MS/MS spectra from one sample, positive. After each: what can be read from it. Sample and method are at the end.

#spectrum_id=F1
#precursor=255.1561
    107.083 44
    109.099 74 <C8H13+>
    111.078 43
    125.094 26 <C8H13O+>
    133.099 29 <C10H13+>
    135.078 33 <C9H11O+>
    137.094 40 <C9H13O+>
    139.073 43 <C8H11O2+>
    149.130 100 <C11H17+>
    151.145 69
    153.088 24
    167.140 81
    195.135 77 <C12H19O2+>
    196.138 24
Interpretation: Tentative composition C14H23O4+. This scan alone may not settle the call. Estimated probability 0.83. Retention time: 4.0 min.

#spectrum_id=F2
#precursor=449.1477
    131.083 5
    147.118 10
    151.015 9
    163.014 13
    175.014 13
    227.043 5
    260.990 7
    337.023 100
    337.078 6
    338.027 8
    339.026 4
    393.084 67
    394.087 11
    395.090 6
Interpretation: Losses from the precursor: C4H8 to 393.084. Formula candidates: C20H25N4O6S+, score 0.16. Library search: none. Retention time: 4.1 min.

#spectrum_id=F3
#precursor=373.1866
    147.053 6
    167.019 12 <C5H3N4O3+>
    175.048 6 <C9H7N2O2+>
    190.059 6 <C9H8N3O2+>
    218.053 13 <C10H8N3O3+>
    247.933 4
    257.091 8 <C14H13N2O3+>
    259.177 5
    261.060 100 <C11H9N4O4+>
    262.062 16
    274.114 16 <C14H16N3O3+>
    317.121 30 <C15H17N4O4+>
    330.180 6 <C18H24N3O3+>
    373.185 5 <precursor>
Interpretation: C19H25N4O4+; most likely C19H24N4O4 as [M+H]+. No structure assigned. Estimated probability 0.85. Retention time: 4.1 min.

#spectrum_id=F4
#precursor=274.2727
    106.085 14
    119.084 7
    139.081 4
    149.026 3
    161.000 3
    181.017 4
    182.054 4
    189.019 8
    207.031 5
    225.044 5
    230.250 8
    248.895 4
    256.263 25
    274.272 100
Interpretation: Tentative composition C16H36NO2+. Retention time: 4.2 min.

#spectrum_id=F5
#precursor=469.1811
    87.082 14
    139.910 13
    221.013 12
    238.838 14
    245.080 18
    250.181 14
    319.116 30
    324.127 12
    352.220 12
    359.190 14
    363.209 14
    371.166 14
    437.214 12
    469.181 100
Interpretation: Tentative composition C24H30NaO8+. This scan alone may not settle the call. Some main peaks are unassigned, so the spectrum may be mixed. Retention time: 4.2 min.

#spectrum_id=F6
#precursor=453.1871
    109.100 2
    116.983 3 <C3HO5+>
    133.064 7 <C9H9O+>
    134.066 3
    189.028 2
    203.022 4
    207.032 3
    225.044 3
    275.090 3
    303.117 2 <C15H20NaO5+>
    319.114 6
    319.189 3
    371.101 2
    453.186 100 <precursor>
Interpretation: [M+Na]+ of C24H30O7; a weak lead is C=CCc1cc(OC)c(OC(C)C(OC(C)=O)c2ccc(OC)c(OC)c2)c(OC)c1 or something close to it. This scan alone may not settle the call. Estimated probability 0.54. Retention time: 4.5 min.
Chance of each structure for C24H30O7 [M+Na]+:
- 16% C=CCc1cc(OC)c(OC(C)C(OC(C)=O)c2ccc(OC)c(OC)c2)c(OC)c1
- 5% C=CCc1ccc(OC)c(OC(C)C(OC(C)=O)c2ccc(OC)c(OC)c2)c1OC
- 4% CC=Cc1cc(OC)c(OC(C)C(OC(C)=O)c2ccc(OC)c(OC)c2)c(OC)c1 (in silico)
- 75% other

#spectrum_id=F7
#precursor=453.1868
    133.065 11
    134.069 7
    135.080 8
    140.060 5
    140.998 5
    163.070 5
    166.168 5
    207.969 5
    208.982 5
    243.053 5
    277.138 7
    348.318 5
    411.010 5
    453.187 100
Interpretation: Tentative composition C24H30NaO7+. This scan alone may not settle the call. Retention time: 4.6 min.

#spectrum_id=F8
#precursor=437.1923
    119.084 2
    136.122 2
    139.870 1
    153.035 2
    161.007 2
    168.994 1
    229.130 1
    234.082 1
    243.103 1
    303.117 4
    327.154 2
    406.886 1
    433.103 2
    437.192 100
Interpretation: Tentative composition C24H30NaO6+. This scan alone may not settle the call. Retention time: 4.7 min.

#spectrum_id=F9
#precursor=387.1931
    147.116 3
    175.015 100
    176.018 6
    227.046 6 <C10H12O4P+>
    231.077 9 <C10H16O4P+>
    275.067 11 <C11H16O6P+>
    331.130 47 <C15H24O6P+>
    332.133 5
Interpretation: Tentative composition C19H32O6P+. Estimated probability 0.66. Retention time: 4.8 min.

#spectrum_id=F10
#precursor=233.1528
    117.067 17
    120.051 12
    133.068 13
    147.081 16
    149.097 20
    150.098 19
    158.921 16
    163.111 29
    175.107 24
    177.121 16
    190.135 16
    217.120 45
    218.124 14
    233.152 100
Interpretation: Tentative composition C15H21O2+. Retention time: 5.1 min.

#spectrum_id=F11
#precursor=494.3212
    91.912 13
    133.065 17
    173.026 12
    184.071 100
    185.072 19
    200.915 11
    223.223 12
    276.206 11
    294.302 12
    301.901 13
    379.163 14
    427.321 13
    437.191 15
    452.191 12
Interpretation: Tentative composition C24H49NO7P+. Retention time: 5.2 min.

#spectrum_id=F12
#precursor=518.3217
    93.073 5
    104.106 19 <C5H14NO+>
    124.999 12 <C2H6O4P+>
    146.978 4
    184.072 100
    184.111 4 <C13H14N+>
    185.073 6
    197.110 4
    337.270 12 <C21H37O3+>
    341.234 5
    416.262 4
    457.228 6
    458.231 7
    518.325 9
Interpretation: C26H49NO7P+; most likely C26H48NO7P as [M+H]+. No structure assigned. Class: Glycerophospholipids. Estimated probability 0.95. Retention time: 5.3 min.

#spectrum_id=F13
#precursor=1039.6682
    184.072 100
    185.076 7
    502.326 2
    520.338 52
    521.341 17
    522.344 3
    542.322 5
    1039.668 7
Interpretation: Tentative composition C52H101N2O14P2+. Class: Glycerophospholipids. Estimated probability 0.78. Retention time: 5.5 min.

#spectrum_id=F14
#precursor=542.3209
    95.085 7 <C7H11+>
    146.981 100 <C2H5NaO4P+>
    184.072 23
    240.096 10
    282.274 7
    337.272 63
    338.276 12
    343.190 8
    359.256 8
    479.185 6
    483.246 48 <C23H41NaO7P+>
    484.248 10
    485.253 6
    542.318 13 <precursor>
Interpretation: C26H50NNaO7P+; most likely C26H50NO7P as [M+Na]+. No structure assigned. Class: Glycerophospholipids. Estimated probability 0.94. Retention time: 5.5 min.

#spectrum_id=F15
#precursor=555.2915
    95.085 7 <C7H11+>
    98.983 12 <H4O4P+>
    109.099 6 <C8H13+>
    119.087 5
    155.009 100 <C3H8O5P+>
    156.012 7
    184.071 5
    239.237 5 <C16H31O+>
    282.278 7
    313.272 41 <C19H37O3+>
    314.279 9
    361.267 7
    479.186 7
    497.202 10
Interpretation: Tentatively the lipid LPI 16:0 (C25H49O12P, [M+H-H2O]+). Estimated probability 0.51. Retention time: 5.5 min.

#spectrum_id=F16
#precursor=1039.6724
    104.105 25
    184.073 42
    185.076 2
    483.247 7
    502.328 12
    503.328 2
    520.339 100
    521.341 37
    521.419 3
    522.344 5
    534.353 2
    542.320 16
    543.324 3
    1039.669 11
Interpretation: Tentative composition C52H101N2O14P2+. Some main peaks are unassigned, so the spectrum may be mixed. Retention time: 5.7 min.

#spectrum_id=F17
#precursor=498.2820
    95.084 3
    98.983 5 <H4O4P+>
    109.100 3
    155.010 17 <C3H8O5P+>
    173.020 10 <C3H10O6P+>
    184.071 7
    239.237 4
    257.245 3
    313.273 100 <C19H37O3+>
    314.276 23
    315.278 3
    326.269 11 <C19H36NO3+>
    327.270 3
    393.240 3
Interpretation: Likely the lipid LPS 16:0 (C22H44NO9P, [M+H]+). Estimated probability 0.76. Retention time: 5.7 min.

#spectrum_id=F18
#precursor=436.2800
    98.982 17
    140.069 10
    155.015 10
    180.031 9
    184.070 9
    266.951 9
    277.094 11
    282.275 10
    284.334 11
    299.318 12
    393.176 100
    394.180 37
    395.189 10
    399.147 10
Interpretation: Tentative composition C21H43NO6P+. Another ion of the same compound would help confirm this. Some main peaks are unassigned, so the spectrum may be mixed. Retention time: 5.8 min.

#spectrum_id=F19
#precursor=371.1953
    119.085 2
    147.114 4
    175.014 100 <C6H8O4P+>
    176.017 7
    193.023 4 <C6H10O5P+>
    229.058 7
    230.061 3
    231.077 19 <C10H16O4P+>
    232.078 2
    259.072 14 <C11H16O5P+>
    260.076 2
    315.133 49 <C15H24O5P+>
    316.135 7
    317.144 2
Interpretation: Tentative composition C19H32O5P+. This scan alone may not settle the call. Estimated probability 0.73. Retention time: 5.9 min.

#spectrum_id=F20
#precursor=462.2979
    98.982 6
    142.025 5 <C2H9NO4P+>
    155.011 9
    192.173 5 <C13H22N+>
    290.284 100 <C20H36N+>
    290.329 5
    291.288 13
    308.294 38 <C20H38NO+>
    308.329 9 <C21H42N+>
    309.295 11
    330.311 6
    388.260 6 <C20H39NO4P+>
    444.287 13 <C23H43NO5P+>
    462.299 8 <precursor>
Interpretation: Likely the lipid LPE O-18:3 (C23H44NO6P, [M+H]+). Estimated probability 0.85. Retention time: 5.9 min.

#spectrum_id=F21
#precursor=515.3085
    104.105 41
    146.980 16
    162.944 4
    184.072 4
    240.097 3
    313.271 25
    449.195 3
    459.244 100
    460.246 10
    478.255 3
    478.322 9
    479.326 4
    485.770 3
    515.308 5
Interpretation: Losses from the precursor: C4H8 to 459.244. Fragments with one fitting formula: 104.105 C5H14NO+. Commonly read as 104.105 (choline), though other structures fit. No confident formula. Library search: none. Retention time: 5.9 min.

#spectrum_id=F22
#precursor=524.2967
    98.983 6 <H4O4P+>
    109.100 3
    124.998 6 <C2H6O4P+>
    135.116 4 <C10H15+>
    155.009 11 <C3H8O5P+>
    173.020 8 <C3H10O6P+>
    184.073 100
    185.076 10
    247.240 3
    265.250 5 <C18H33O+>
    339.289 58 <C21H39O3+>
    340.292 14
    352.283 8 <C21H38NO3+>
    353.286 2
Interpretation: Tentatively the lipid LPS 18:1 (C24H46NO9P, [M+H]+). Estimated probability 0.63. Retention time: 6.0 min.

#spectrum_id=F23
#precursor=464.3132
    98.983 3
    155.010 8 <C3H8O5P+>
    292.299 100 <C20H38N+>
    293.302 18
    310.309 28 <C20H40NO+>
    311.312 6
    390.274 8 <C20H41NO4P+>
    446.302 5 <C23H45NO5P+>
    464.312 9 <precursor>
Interpretation: The ion is C23H47NO6P+. Class: Glycerophospholipids. This scan alone may not settle the call. Estimated probability 0.97. Retention time: 6.4 min.

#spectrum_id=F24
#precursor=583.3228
    98.983 18 <H4O4P+>
    109.025 4
    109.100 5 <C8H13+>
    155.009 100 <C3H8O5P+>
    156.013 7
    157.016 4
    184.073 23
    249.254 4
    267.269 9 <C18H35O+>
    317.063 9
    341.304 47 <C21H41O3+>
    342.306 11
    421.269 4
    581.361 4
Interpretation: Likely the lipid LPI 18:0 (C27H53O12P, [M+H-H2O]+). Estimated probability 0.75. Retention time: 6.4 min.

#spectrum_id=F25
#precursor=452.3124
    98.984 4 <H4O4P+>
    136.013 2
    155.008 9 <C3H8O5P+>
    280.299 100 <C19H38N+>
    280.347 3
    281.303 23
    282.304 4
    298.309 24 <C19H40NO+>
    299.315 3
    313.268 4
    378.276 7 <C19H41NO4P+>
    379.282 2
    434.306 6
    452.310 8 <precursor>
Interpretation: Tentatively the lipid LPE O-17:1 (C22H46NO6P, [M+H]+). Estimated probability 0.61. Retention time: 6.6 min.

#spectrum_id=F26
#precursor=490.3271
    105.069 10 <C8H9+>
    109.101 8 <C8H13+>
    155.009 26 <C3H8O5P+>
    182.188 12 <C12H24N+>
    184.071 9
    238.249 10
    292.967 9
    318.315 100 <C22H40N+>
    319.320 33
    331.135 13
    336.326 56 <C22H42NO+>
    337.325 12
    472.316 11 <C25H47NO5P+>
    490.330 19 <precursor>
Interpretation: Tentatively the lipid LPE O-20:3 (C25H48NO6P, [M+H]+). Estimated probability 0.61. Retention time: 6.7 min.

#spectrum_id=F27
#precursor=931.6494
    155.009 4
    198.052 2
    294.314 21 <C20H40N+>
    295.317 5
    312.325 15 <C20H42NO+>
    313.328 3
    392.291 4
    423.286 2
    448.318 13
    449.317 4
    466.328 100
    467.331 23
    468.333 3
Interpretation: Tentative composition C46H97N2O12P2+. Estimated probability 0.80. Retention time: 7.0 min.

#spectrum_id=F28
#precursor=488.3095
    120.965 6
    136.930 11
    145.998 10
    176.992 28 <C3H7NaO5P+>
    184.073 7
    194.999 12
    290.931 6
    365.301 6 <C21H42NaO3+>
    427.255 11 <C21H41NaO5P+>
    445.267 100 <C21H43NaO6P+>
    446.272 27
    461.229 7
    479.242 6
    488.309 9 <precursor>
Interpretation: Tentatively the lipid LPE O-18:1 (C23H48NO6P, [M+Na]+). Estimated probability 0.56. Retention time: 7.1 min.

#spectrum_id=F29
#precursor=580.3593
    109.099 9 <C8H13+>
    142.089 10
    155.008 7 <C3H8O5P+>
    173.081 8 <C8H13O4+>
    176.090 7 <C7H14NO4+>
    181.082 10
    184.072 14
    209.086 6
    267.267 15 <C18H35O+>
    395.315 13 <C24H43O4+>
    439.340 100 <C26H47O5+>
    440.340 36
    504.349 6
    577.551 8
Interpretation: Tentative composition C28H55NO9P+. Estimated probability 0.54. Retention time: 7.4 min.

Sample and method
Organism: Homo sapiens
Mass spectrometer: maXis
Study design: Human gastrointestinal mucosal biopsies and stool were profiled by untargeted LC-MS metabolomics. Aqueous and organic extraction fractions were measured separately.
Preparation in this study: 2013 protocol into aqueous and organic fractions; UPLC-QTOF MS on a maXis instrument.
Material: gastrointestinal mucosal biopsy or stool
Method: organic extract, maXis
Data set: Human dataset
